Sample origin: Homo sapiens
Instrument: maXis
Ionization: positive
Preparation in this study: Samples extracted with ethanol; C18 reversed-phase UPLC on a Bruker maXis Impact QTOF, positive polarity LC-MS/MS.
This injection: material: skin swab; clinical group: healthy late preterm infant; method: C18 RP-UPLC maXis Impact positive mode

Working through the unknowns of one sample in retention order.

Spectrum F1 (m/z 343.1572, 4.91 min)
95.0501	6	C6H7O+
105.0348	94	C7H5O+
111.0779	5
123.0814	18	C8H11O+
124.0849	7
149.0609	7
156.0817	60	C11H10N+
157.0897	13
161.0992	7
163.0774	100
163.1119	9	C11H15O+
164.0836	6
179.0034	6
193.1249	8
197.0952	5	C14H13O+
204.0471	14
211.1341	9
267.1613	5
293.2159	7
Which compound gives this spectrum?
Ion formula probably C20H24ClN2O+.

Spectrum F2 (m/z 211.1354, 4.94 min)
95.0497	11	C6H7O+
105.0354	100	C7H5O+
106.0393	5
149.0614	66	C9H9O2+ (loss of C3H10O)
150.0659	5
What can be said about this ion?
Ion formula probably C12H19O3+. A better scan would help confirm this.

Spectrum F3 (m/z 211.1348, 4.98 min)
95.0494	10	C6H7O+
105.0352	100	C7H5O+
129.0707	4	C10H9+ (loss of C2H10O3)
149.0610	43	C9H9O2+ (loss of C3H10O)
Best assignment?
Likely formula C12H18O3 ([M+H]+, ion C12H19O3+). A better scan would help confirm this.

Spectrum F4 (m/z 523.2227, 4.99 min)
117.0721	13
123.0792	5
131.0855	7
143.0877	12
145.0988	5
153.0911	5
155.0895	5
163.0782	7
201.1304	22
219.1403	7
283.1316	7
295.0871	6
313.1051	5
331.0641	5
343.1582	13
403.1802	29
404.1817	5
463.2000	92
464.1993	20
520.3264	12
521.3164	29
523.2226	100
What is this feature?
Losses from the precursor: C2H4O2 to 463.2000, C6H12O6 to 343.1582. No confident formula. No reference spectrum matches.

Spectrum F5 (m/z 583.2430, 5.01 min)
95.0499	5	C6H7O+
143.0867	20	C11H11+
183.1153	5
201.1284	26	C14H17O+
202.1324	5
219.1401	5	C14H19O2+
261.1496	9
267.1589	5
283.1315	8
337.1125	5
343.1579	13	C13H27O10+
344.1588	5
403.1773	26	C20H28NaO7+
463.1998	35
464.2054	10
523.2213	80
524.2227	20
525.2216	5
580.3663	7
581.3098	5
581.3674	9
583.2422	100	C26H40NaO13+ (precursor)
Identity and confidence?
Ion formula probably C26H40NaO13+. A better scan would help confirm this.

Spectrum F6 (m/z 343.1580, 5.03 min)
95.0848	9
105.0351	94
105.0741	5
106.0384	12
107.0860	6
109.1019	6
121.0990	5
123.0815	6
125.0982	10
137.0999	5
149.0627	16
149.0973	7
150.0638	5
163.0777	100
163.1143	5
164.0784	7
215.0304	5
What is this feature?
The ion is C20H23O5+. A better scan would help confirm this. Much of the strong signal is not assigned to this ion.

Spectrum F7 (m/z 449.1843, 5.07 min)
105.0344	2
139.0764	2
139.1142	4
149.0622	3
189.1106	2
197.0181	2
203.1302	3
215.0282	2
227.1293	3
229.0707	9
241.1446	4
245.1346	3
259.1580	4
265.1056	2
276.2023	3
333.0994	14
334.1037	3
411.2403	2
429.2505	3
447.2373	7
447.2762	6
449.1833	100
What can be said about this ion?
Ion formula probably C21H30NaO9+. A better scan would help confirm this.

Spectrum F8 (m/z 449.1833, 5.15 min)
105.0352	7	C7H5O+
125.0987	4
139.1136	5	C9H15O+
149.0244	18	C8H5O3+
149.0607	65	C9H9O2+
150.0647	6
163.0751	3
203.1303	4	C10H19O4+
215.0250	3
227.1264	4
229.0704	21
241.1479	5
245.1426	5
327.1440	15
328.1514	4
333.0995	8
337.0270	13
338.0369	4
393.0945	14
394.0973	3
447.2755	14
449.1844	100
What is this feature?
Ion formula probably C21H30NaO9+. A better scan would help confirm this.

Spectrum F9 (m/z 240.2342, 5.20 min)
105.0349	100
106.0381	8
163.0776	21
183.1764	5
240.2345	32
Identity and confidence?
The ion is C15H30NO+. A better scan would help confirm this.

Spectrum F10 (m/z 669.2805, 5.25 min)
169.1017	7	C13H13+
185.1333	4	C14H17+
227.1451	16	C16H19O+
287.1679	4	C18H23O3+
337.1087	55
337.2002	5
338.1108	11
353.1026	57
353.1960	4
353.2322	3
354.1082	10
369.1709	5	C20H26NaO5+
429.1945	8	C17H33O12+
489.2174	16	C19H37O14+
490.2153	4
549.2367	26
550.2433	8
609.2584	47
610.2612	19
611.2658	5
622.0321	5
669.2806	100	C30H46NaO15+ (precursor)
Which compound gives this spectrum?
Ion formula probably C30H46NaO15+.

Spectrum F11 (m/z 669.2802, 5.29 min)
143.0866	3	C11H11+
169.1030	8	C13H13+
227.1452	14	C16H19O+
228.1496	2
287.1671	5	C18H23O3+
309.1483	3
337.1102	9
353.1034	8
369.1701	4	C20H26NaO5+
409.1673	4
429.1938	8
489.2149	15
490.2160	4
549.2372	28
550.2418	8
609.2579	52
610.2614	19
611.2577	4
622.0409	2
669.2800	100	C30H46NaO15+ (precursor)
Best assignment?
Ion formula probably C30H46NaO15+. A better scan would help confirm this.

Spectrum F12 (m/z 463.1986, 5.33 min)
105.0338	1	C7H5O+
133.1013	2	C10H13+
149.0589	1
163.0766	1	C10H11O2+
193.1273	1
233.0780	5	C11H14NaO4+
261.1104	1
263.1171	1
341.1655	1
347.1127	22	C16H20NaO7+
348.1153	3
349.1258	2
461.1840	2
463.1975	100	C22H32NaO9+ (precursor)
What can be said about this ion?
Likely formula C22H32O9 ([M+Na]+, ion C22H32NaO9+). A better scan would help confirm this.

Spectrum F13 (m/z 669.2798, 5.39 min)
169.1025	8	C13H13+
209.1354	3	C16H17+
227.1436	12
228.1474	3
287.1626	4
309.1490	4
337.1074	3
353.1992	3	C19H29O6+
353.2315	3
355.2454	4
369.1703	6	C20H26NaO5+
371.2153	5
429.1893	9	C22H30NaO7+
489.2155	17
490.2172	6
549.2358	34
550.2368	9
609.2596	59
610.2630	24
611.2643	3
622.0323	3
669.2794	100	C30H46NaO15+ (precursor)
What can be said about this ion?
Ion formula probably C30H46NaO15+.

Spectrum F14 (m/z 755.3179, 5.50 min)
195.1184	5	C15H15+
253.1613	11	C18H21O+
254.1657	3
313.1823	7	C20H25O3+
314.1855	2
409.1676	2
455.2071	4
515.2326	5
516.2329	3
575.2513	11
576.2533	2
635.2728	21
636.2761	6
695.2949	47
696.2974	15
697.3002	6
755.3165	100	C34H52NaO17+ (precursor)
Identity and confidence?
Ion formula probably C34H52NaO17+.

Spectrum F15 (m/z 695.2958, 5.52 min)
253.1611	15	C18H21O+
271.1522	4
313.1816	8
337.1050	6
351.2139	5
365.1432	6
371.2108	5	C19H31O7+
379.2175	4
381.1860	5
383.2047	4
395.1884	4
409.1652	12
455.2106	6
515.2222	6	C26H36NaO9+
575.2534	15
576.2558	7
635.2729	42
636.2792	16
637.2809	6
693.3481	5
693.4361	6
695.2960	100	C32H48NaO15+ (precursor)
Annotation?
Likely formula C32H48O15 ([M+Na]+, ion C32H48NaO15+). A better scan would help confirm this.

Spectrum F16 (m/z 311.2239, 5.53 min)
83.0509	6	C5H7O+
91.0586	6
95.0866	7	C7H11+
105.0348	33	C7H5O+
105.0735	10
109.0629	8
121.1018	8	C9H13+
125.0977	9	C8H13O+
131.0868	6	C10H11+
133.1037	6
135.0801	5	C9H11O+
139.0755	7	C8H11O2+
145.1023	7	C11H13+
149.0607	100	C9H9O2+
149.0953	6	C10H13O+
151.1033	5
163.1139	5	C11H15O+
165.0880	5
189.0450	6
197.0101	5
203.1070	7
215.0193	7
Identity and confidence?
Likely formula C18H30O4 ([M+H]+, ion C18H31O4+).

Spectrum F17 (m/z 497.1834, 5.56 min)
111.1207	3
151.1087	3	C8H16NaO+
233.0835	5	C13H13O4+
259.0912	3
261.1120	42
262.1151	9
277.0695	9
495.2819	8
497.1819	100	C25H30NaO9+ (precursor)
Annotation?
Likely formula C25H30O9 ([M+Na]+, ion C25H30NaO9+). A better scan would help confirm this.

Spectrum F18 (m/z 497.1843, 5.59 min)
105.0361	1
135.1166	1	C10H15+
153.0923	1	C9H13O2+
163.1129	2	C11H15O+
169.1176	1
197.0116	2
205.1690	1
213.1311	1
227.1316	1
233.0789	7
245.0714	1
261.1116	18
262.1134	2
267.0530	2	C12H11O7+
277.0738	2	C14H13O6+
285.0670	1
381.0967	5	C19H18NaO7+
382.1011	1
407.0551	1
495.2625	1
495.3033	2
497.1823	100	C25H30NaO9+ (precursor)
Which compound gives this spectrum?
Likely formula C25H30O9 ([M+Na]+, ion C25H30NaO9+). A better scan would help confirm this.

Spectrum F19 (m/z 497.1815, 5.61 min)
99.0455	1	C5H7O2+
125.0986	2
133.0875	2	C6H13O3+
149.0566	2	C7H10NaO2+
151.1116	1	C10H15O+
159.1152	1
233.0806	11
249.1486	1
261.1108	21
262.1146	4
267.0618	2	C14H12NaO4+
277.0625	2
305.1039	2	C16H17O6+
375.1401	1
381.0945	10	C19H18NaO7+
382.1055	2
463.3690	2
495.2921	3
497.1819	100	C25H30NaO9+ (precursor)
What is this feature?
Likely formula C25H30O9 ([M+Na]+, ion C25H30NaO9+). Likely class: Benzene and substituted derivatives. A better scan would help confirm this.

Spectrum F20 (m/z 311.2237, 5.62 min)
95.0869	7	C7H11+
105.0350	42	C7H5O+
119.0861	7	C9H11+
121.0987	8
131.0880	7
133.1020	6	C10H13+
137.0974	5	C9H13O+
149.0598	100	C9H9O2+
215.0243	9
227.0613	5
231.0539	15
245.0680	6
291.1996	6
What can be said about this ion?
Likely formula C18H30O4 ([M+H]+, ion C18H31O4+).

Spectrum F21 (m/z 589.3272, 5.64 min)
125.0963	43	C8H13O+
139.0754	12	C8H11O2+
153.0925	15	C9H13O2+
157.0892	16
171.1030	34	C9H15O3+
175.0972	14	C8H15O4+
189.1115	35	C9H17O4+
213.1139	46	C11H17O4+
227.1290	100	C12H19O4+
245.1389	29	C12H21O5+
261.1090	12
337.1072	11
379.1217	13	C15H23O11+
383.2109	49	C20H31O7+
384.2125	12
397.2236	25	C21H33O7+
401.2196	64	C20H33O8+
402.2217	15
415.2361	41	C21H35O8+
535.3012	10
553.3029	12	C29H45O10+ (loss of 2 H2O)
571.3160	17	C29H47O11+ (loss of H2O)
Which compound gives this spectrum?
Ion formula probably C29H49O12+. Another ion of the same compound would help confirm this.

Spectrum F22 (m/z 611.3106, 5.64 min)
123.0832	3
135.0805	4	C9H11O+
149.0574	4	C7H10NaO2+
163.0709	4
189.1123	3	C9H17O4+
197.0810	4
211.0961	6
227.1269	6
245.1365	6
261.1093	8	C13H18NaO4+
267.1609	4	C15H23O4+
279.1952	4
369.2295	3
401.2178	3
423.2009	18
424.2030	5
437.2220	7	C23H33O8+
451.2329	4
549.2411	3
608.3218	4
609.3322	16
611.3093	100	C29H48NaO12+ (precursor)
Best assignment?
Ion formula probably C29H48NaO12+.
